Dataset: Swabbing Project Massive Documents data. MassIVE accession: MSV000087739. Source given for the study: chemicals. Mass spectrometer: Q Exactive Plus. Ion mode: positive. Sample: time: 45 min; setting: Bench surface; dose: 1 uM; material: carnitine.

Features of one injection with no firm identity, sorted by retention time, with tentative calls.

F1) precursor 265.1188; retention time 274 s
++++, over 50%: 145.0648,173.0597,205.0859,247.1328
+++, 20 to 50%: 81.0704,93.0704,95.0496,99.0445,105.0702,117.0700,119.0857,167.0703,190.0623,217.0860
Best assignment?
Tentative composition C13H17N2O4+. (p = 0.60).
Peak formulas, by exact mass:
205.0859 C12H13O3+ (CH4N2O lost)
190.0623 C11H10O3+•
173.0597 C11H9O2+ (C2H8N2O2 lost)
167.0703 C9H11O3+ (C4H6N2O lost)
145.0648 C10H9O+
119.0857 C9H11+
117.0700 C9H9+
105.0702 C8H9+
99.0445 C5H7O2+
95.0496 C6H7O+
93.0704 C7H9+
81.0704 C6H9+

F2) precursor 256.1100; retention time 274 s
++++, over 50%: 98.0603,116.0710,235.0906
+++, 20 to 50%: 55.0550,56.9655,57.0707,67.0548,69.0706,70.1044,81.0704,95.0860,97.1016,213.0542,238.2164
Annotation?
Likely formula C13H18ClNO2 ([M+H]+, ion C13H19ClNO2+). This scan alone may not settle the call. (p = 0.70).
Peak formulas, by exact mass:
213.0542 C10H12ClNO2+•
116.0710 C5H10NO2+
98.0603 C5H8NO+
97.1016 C7H13+
95.0860 C7H11+
81.0704 C6H9+
69.0706 C5H9+
67.0548 C5H7+
57.0707 C4H9+
55.0550 C4H7+

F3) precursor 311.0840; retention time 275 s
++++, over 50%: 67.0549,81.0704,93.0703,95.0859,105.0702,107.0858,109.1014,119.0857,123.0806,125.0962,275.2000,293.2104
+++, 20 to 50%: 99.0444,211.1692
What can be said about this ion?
Tentatively Sulfadimethoxine, COc1cc(NS(=O)(=O)c2ccc(N)cc2)nc(OC)n1 or a related isomer (C12H14N4O4S, [M+H]+). This scan alone may not settle the call. (p = 0.57).
Peak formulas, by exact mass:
125.0962 C8H13O+
123.0806 C8H11O+
119.0857 C9H11+
109.1014 C8H13+
107.0858 C8H11+
105.0702 C8H9+
99.0444 C5H7O2+
95.0859 C7H11+
93.0703 C7H9+
81.0704 C6H9+
67.0549 C5H7+
Chance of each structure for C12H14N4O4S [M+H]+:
20% Sulfadimethoxine, COc1cc(NS(=O)(=O)c2ccc(N)cc2)nc(OC)n1
6% Sulfadoxine, COc1ncnc(NS(=O)(=O)c2ccc(N)cc2)c1OC
74% other
